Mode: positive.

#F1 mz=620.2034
strong (>30%): 97.0289 [C5H5O2+] 115.0393 [C5H7O3+] 133.0497 [C5H9O4+] 171.0287 [C7H7O5+] 189.0394 [C7H9O6+] 265.0918 [C10H17O8+]
medium (5-30%): 73.0291 [C3H5O2+] 85.0290 [C4H5O2+] 99.0445 [C5H7O2+] 109.0287 [C6H5O2+] 143.0340 [C6H7O4+] 145.0496 [C6H9O4+] 157.0498 [C7H9O4+] 161.0445 [C6H9O5+] 169.0495 [C8H9O4+] 187.0603 [C8H11O5+] 207.0500 [C7H11O7+] 211.0600 [C10H11O5+] 229.0707 [C10H13O6+] 247.0813 [C10H15O7+]
weak (<5%): 87.0446 [C4H7O2+] 103.0394 [C4H7O3+]
What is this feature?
C22H38NO19+; most likely C22H34O19 as [M+NH4]+. No structure assigned. Class: Organooxygen compounds. Observed at 6.9 min.
Structure candidates for C22H34O19 [M+NH4]+, most likely first: Ribocitrin, O=C(O)CCC(CC(=O)O)(OC1OC(CO)C(OC2OC(CO)C(O)C2OC2OC(CO)C(O)C2O)C1O)C(=O)O: 43%; O=C(O)CCC(CC(=O)O)(OC1OC(CO)C(OC2OC(CO)C(O)C2O)C1OC1OC(CO)C(O)C1O)C(=O)O: 11%; not listed: 46%

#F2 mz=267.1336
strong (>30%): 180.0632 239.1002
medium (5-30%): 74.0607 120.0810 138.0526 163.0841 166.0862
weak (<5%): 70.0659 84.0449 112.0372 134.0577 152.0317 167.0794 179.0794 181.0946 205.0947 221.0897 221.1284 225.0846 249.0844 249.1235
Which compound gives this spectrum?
The ion is C13H19N2O4+. Some main peaks are unassigned, so the spectrum may be mixed. Observed at 6.8 min.

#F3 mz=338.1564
strong (>30%): 150.0775 [C6H8N5+]
medium (5-30%): 70.0658 [C4H8N+] 86.0606 [C4H8NO+] 86.0970 [C5H12N+] 120.0810 [C8H10N+] 128.0708 [C6H10NO2+] 136.0619 [C5H6N5+] 191.1180 192.0880 [C8H10N5O+] 338.1544 [C13H20N7O4+ (precursor)]
weak (<5%): 72.0814 84.0450 84.0814 97.0289 98.0605 100.0761 110.0605 110.0717 116.0709 175.1191 189.0870 225.0984
Best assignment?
C13H20N7O4+; most likely C13H19N7O4 as [M+H]+. No structure assigned. Class: Purine nucleosides. Observed at 7.2 min.

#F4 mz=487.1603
strong (>30%): 96.0450 [C5H6NO+] 126.0552 [C6H8NO2+]
medium (5-30%): 70.0658 [C4H8N+] 72.0814 [C4H10N+] 76.0223 [C2H6NS+] 84.0449 [C4H6NO+] 84.0814 [C5H10N+] 86.0969 [C5H12N+] 118.0326 [C4H8NOS+] 144.0661 [C6H10NO3+] 146.0272 [C5H8NO2S+] 162.0762 [C6H12NO4+] 187.1074 [C8H15N2O3+] 273.1064 [C15H17N2OS+] 307.0959 [C11H19N2O6S+]
weak (<5%): 70.9508 83.0608 88.9341 110.0709 129.1029 185.0913 213.0874
Best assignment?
[M+H]+ of C17H30N2O12S; a weak lead is Mycothiol, CC(=O)NC(CS)C(=O)NC1C(OC2C(O)C(O)C(O)C(O)C2O)OC(CO)C(O)C1O or something close to it. Class: Organooxygen compounds. Observed at 6.7 min.
Structure candidates for C17H30N2O12S [M+H]+, most likely first: Mycothiol, CC(=O)NC(CS)C(=O)NC1C(OC2C(O)C(O)C(O)C(O)C2O)OC(CO)C(O)C1O: 36%; not listed: 64%

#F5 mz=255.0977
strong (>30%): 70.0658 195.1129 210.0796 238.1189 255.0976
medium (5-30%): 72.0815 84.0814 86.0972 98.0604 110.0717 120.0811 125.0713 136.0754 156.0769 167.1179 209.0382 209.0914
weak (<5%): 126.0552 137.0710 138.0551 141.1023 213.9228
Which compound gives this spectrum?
Tentative composition C11H15N2O5+. This spectrum alone may not be enough to confirm it. Observed at 7.1 min.

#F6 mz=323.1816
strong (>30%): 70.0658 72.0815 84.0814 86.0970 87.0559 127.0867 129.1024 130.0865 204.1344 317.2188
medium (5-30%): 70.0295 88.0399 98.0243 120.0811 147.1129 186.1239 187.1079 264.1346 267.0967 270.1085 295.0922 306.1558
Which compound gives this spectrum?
Losses from the precursor: NH3 to 306.1558. Small ions: 147.1129 C6H15N2O2+, 130.0865 C6H12NO2+, 129.1024 C6H13N2O+, 127.0867 C6H11N2O+, 120.0811 C8H10N+, 98.0243 C4H4NO2+, 88.0399 C3H6NO2+, 87.0559 C3H7N2O+, 86.0970 C5H12N+, 84.0814 C5H10N+. Formula: undetermined. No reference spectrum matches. Observed at 7.1 min.

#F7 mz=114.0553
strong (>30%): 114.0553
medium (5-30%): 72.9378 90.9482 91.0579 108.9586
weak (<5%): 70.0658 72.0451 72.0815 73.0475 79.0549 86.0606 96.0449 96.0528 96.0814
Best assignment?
The ion is C5H8NO2+. May be an in-source fragment. Observed at 6.9 min.

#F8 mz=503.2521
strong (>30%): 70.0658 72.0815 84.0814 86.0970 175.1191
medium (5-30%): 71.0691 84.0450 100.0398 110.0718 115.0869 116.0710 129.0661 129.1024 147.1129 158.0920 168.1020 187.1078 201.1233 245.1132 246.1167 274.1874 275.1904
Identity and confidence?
Small ions: 147.1129 C6H15N2O2+, 129.1024 C6H13N2O+, 129.0661 C5H9N2O2+, 116.0710 C5H10NO2+, 115.0869 C5H11N2O+, 110.0718 C5H8N3+, 100.0398 C4H6NO2+, 86.0970 C5H12N+, 84.0814 C5H10N+, 84.0450 C4H6NO+. Formula: undetermined. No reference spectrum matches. Observed at 7.3 min.

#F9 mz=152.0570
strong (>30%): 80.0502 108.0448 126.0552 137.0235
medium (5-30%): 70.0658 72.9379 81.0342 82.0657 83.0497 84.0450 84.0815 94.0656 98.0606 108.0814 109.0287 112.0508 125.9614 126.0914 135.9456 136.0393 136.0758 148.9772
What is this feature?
Small ions: 109.0287 C6H5O2+, 108.0448 C6H6NO+, 98.0606 C5H8NO+, 94.0656 C6H8N+, 84.0450 C4H6NO+, 83.0497 C5H7O+, 82.0657 C5H8N+. Formula: undetermined. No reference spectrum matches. Observed at 7.1 min.

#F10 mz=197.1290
strong (>30%): 70.0658 [C4H8N+] 84.0814 [C5H10N+] 134.0966 [C9H12N+ (loss of CH5NO2)] 151.0324 197.1288 [C10H17N2O2+ (precursor)]
medium (5-30%): 72.0815 [C4H10N+] 80.0502 [C5H6N+] 84.0450 [C4H6NO+] 86.0971 [C5H12N+] 98.0606 [C5H8NO+ (loss of C5H9NO)] 107.0609 [C6H7N2+ (loss of C4H10O2)] 110.0715 119.0609 [C7H7N2+ (loss of C3H10O2)] 120.0812 [C8H10N+ (loss of C2H7NO2)] 126.0223 130.0866 [C6H12NO2+ (loss of C4H5N)] 137.0711 [C7H9N2O+ (loss of C3H8O)] 141.1387 [C8H17N2+ (loss of C2O2)] 151.0869 [C8H11N2O+ (loss of C2H6O)] 169.0432 169.1339 [C9H17N2O+ (loss of CO)] 179.0823
Annotation?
Tentative composition C10H17N2O2+. Observed at 6.7 min.

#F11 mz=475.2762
strong (>30%): 72.0815 [C4H10N+] 231.1705 [C11H23N2O3+]
medium (5-30%): 70.0659 [C4H8N+] 86.0970 [C5H12N+] 112.0761 [C6H10NO+] 116.0710 [C5H10NO2+] 132.1020 [C6H14NO2+] 203.1028 [C8H15N2O4+] 245.1133 [C10H17N2O5+]
weak (<5%): 84.0449 86.0607 88.0399 110.0716 114.0553 129.1026 148.0607 183.1134 185.1652 201.1233 227.1031 229.1186 247.1292
What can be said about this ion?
Tentative composition C21H39N4O8+. Observed at 6.8 min.

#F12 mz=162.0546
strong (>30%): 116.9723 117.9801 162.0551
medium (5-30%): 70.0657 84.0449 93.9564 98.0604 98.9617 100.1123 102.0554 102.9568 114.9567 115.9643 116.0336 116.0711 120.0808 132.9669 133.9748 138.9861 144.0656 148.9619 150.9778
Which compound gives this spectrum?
Tentative composition C9H8NO2+. This spectrum alone may not be enough to confirm it. Some main peaks are unassigned, so the spectrum may be mixed. Observed at 6.8 min.

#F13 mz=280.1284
strong (>30%): 120.0811 [C8H10N+] 166.0863 [C9H12NO2+]
medium (5-30%): 70.0658 [C4H8N+] 86.0970 [C5H12N+] 87.0559 [C3H7N2O+] 115.0505 [C4H7N2O2+] 116.0709 [C5H10NO2+] 136.0758 [C8H10NO+] 137.0794 177.1022 [C10H13N2O+] 219.0570 220.0604 [C11H10NO4+ (loss of C2H8N2)] 223.1078 [C11H15N2O3+ (loss of C2H3NO)]
weak (<5%): 72.0815 84.0814 [C5H10N+] 103.0546 117.0743 129.1024 131.0491 149.0596 274.1875 280.1315 [C13H18N3O4+ (precursor)]
Identity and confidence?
[M+H]+ of C13H17N3O4; probably Gly-Gly-Phe, NCC(=O)NCC(=O)NC(Cc1ccccc1)C(=O)O or a near isomer. Class: Carboxylic acids and derivatives. Observed at 6.7 min.
Structure candidates for C13H17N3O4 [M+H]+, most likely first: Gly-Gly-Phe, NCC(=O)NCC(=O)NC(Cc1ccccc1)C(=O)O: 72%; not listed: 28%

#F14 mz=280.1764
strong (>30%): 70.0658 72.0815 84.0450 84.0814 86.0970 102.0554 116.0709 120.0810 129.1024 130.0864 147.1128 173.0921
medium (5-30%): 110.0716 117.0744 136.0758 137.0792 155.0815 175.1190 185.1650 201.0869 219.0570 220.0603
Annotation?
Small ions: 155.0815 C7H11N2O2+, 147.1128 C6H15N2O2+, 130.0864 C6H12NO2+, 129.1024 C6H13N2O+, 116.0709 C5H10NO2+, 110.0716 C5H8N3+, 102.0554 C4H8NO2+, 86.0970 C5H12N+, 84.0814 C5H10N+. Formula: undetermined. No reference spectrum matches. Observed at 7.2 min.

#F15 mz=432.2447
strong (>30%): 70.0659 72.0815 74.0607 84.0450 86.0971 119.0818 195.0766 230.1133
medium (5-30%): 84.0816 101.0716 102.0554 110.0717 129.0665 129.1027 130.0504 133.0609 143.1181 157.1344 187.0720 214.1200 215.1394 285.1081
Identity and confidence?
Small ions: 157.1344 C8H17N2O+, 143.1181 C7H15N2O+, 130.0504 C5H8NO3+, 129.1027 C6H13N2O+, 129.0665 C5H9N2O2+, 119.0818 C4H11N2O2+, 110.0717 C5H8N3+, 102.0554 C4H8NO2+, 101.0716 C4H9N2O+, 86.0971 C5H12N+, 84.0450 C4H6NO+, 74.0607 C3H8NO+. Formula: undetermined. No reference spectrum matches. Observed at 6.7 min.

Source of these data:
Organism: Streptomyces clavuligerus
This injection: strain: ATCC 27064
Study: Streptomyces clavuligerus Lab
MassIVE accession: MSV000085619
